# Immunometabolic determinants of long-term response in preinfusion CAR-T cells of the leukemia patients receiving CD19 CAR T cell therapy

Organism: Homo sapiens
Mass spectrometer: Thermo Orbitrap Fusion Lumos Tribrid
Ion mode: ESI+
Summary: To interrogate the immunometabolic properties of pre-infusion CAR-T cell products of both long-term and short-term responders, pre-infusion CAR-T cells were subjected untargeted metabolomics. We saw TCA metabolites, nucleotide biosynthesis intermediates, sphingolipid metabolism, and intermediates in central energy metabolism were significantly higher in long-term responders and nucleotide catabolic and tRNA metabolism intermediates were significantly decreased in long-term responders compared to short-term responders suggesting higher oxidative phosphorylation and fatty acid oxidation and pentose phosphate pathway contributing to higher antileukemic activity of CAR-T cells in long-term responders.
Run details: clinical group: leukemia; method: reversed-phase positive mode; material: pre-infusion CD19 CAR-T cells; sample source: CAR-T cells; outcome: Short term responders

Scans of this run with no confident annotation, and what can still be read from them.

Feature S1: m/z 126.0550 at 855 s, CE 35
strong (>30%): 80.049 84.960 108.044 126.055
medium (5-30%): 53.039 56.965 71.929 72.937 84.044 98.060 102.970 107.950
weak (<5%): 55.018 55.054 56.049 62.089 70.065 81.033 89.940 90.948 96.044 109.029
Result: Ion C6H8NO2+, likely [M+H]+ of C6H7NO2; structure open. The spectrum may be mixed.
Peaks:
- 53.039 = C4H5+ (C2H3NO2 lost)
- 55.018 = C3H3O+ (C3H5NO lost)
- 55.054 = C4H7+ (C2HNO2 lost)
- 56.049 = C3H6N+ (C3H2O2 lost)
- 70.065 = C4H8N+ (C2O2 lost)
- 80.049 = C5H6N+ (CH2O2 lost)
- 81.033 = C5H5O+ (CH3NO lost)
- 84.044 = C4H6NO+ (C2H2O lost)
- 96.044 = C5H6NO+ (CH2O lost)
- 98.060 = C5H8NO+ (CO lost)
- 108.044 = C6H6NO+ (H2O lost)
- 109.029 = C6H5O2+ (NH3 lost)
- 126.055 = C6H8NO2+ precursor
Chance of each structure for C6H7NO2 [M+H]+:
- 4-Aminocatechol, Nc1ccc(O)c(O)c1 0.15
- 4-iminocyclohexa-1,5-diene-1,3-diol, N=C1C=CC(O)=CC1O 0.04
- 3-aminobenzene-1,2-diol, Nc1cccc(O)c1O 0.03
- none of these 0.78

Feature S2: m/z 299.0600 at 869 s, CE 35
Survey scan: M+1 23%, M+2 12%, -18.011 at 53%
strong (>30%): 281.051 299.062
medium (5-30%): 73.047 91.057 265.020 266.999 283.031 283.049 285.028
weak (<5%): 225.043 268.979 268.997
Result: Likely metal adduct ion.

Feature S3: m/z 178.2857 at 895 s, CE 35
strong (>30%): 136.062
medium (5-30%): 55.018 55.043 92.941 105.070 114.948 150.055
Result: No confident formula. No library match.

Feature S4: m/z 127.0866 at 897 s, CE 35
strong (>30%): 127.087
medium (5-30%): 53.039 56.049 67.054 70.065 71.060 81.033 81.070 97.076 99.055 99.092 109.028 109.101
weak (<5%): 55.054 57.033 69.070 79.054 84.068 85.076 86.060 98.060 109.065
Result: Best ion formula, uncertain: C6H11N2O+. The spectrum may be mixed.
Peaks:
- 53.039 = C4H5+ (C2H6N2O lost)
- 55.054 = C4H7+ (C2H4N2O lost)
- 56.049 = C3H6N+ (C3H5NO lost)
- 57.033 = C3H5O+ (C3H6N2 lost)
- 67.054 = C5H7+ (CH4N2O lost)
- 69.070 = C5H9+ (CH2N2O lost)
- 70.065 = C4H8N+ (C2H3NO lost)
- 71.060 = C3H7N2+ (C3H4O lost)
- 81.033 = C5H5O+ (CH6N2 lost)
- 85.076 = C4H9N2+ (C2H2O lost)
- 86.060 = C4H8NO+ (C2H3N lost)
- 97.076 = C5H9N2+ (CH2O lost)
- 98.060 = C5H8NO+ (CH3N lost)
- 99.055 = C4H7N2O+ (C2H4 lost)
- 99.092 = C5H11N2+ (CO lost)
- 127.087 = C6H11N2O+ precursor

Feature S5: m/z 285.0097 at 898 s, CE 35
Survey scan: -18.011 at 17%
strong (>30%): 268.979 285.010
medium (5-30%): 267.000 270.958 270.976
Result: Likely inorganic or metal-containing ion.

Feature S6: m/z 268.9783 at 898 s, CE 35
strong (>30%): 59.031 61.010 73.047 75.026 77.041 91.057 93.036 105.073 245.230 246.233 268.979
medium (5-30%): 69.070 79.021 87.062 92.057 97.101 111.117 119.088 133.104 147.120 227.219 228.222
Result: No confident formula. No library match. The spectrum may be mixed.

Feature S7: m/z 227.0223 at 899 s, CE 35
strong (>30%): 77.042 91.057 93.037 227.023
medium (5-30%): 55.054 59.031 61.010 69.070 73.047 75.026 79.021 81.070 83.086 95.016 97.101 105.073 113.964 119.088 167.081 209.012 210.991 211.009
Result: Ranked ion formulas (unconfirmed): C6H11O7S+ (score 0.89, explains 64%). If C6H11O7S+: peaks explained: 210.991 C5H7O7S+, 95.016 C2H7O2S+, 93.037 C3H9OS+, 79.021 C2H7OS+, 77.042 C3H9S+, 75.026 C3H7S+, 69.070 C5H9+, 61.010 C2H5S+, 55.054 C4H7+. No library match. The spectrum may be mixed.

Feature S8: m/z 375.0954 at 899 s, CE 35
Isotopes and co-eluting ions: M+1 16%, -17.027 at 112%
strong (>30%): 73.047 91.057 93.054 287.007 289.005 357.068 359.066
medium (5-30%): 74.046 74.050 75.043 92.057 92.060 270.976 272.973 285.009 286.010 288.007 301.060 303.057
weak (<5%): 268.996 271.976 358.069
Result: By mass alone: 93.054 C3H9O3+, 75.043 C3H7O2+. No confident formula. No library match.

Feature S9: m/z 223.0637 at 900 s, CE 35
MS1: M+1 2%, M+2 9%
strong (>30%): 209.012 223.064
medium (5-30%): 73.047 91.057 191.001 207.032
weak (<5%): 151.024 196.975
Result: Likely metal adduct ion.
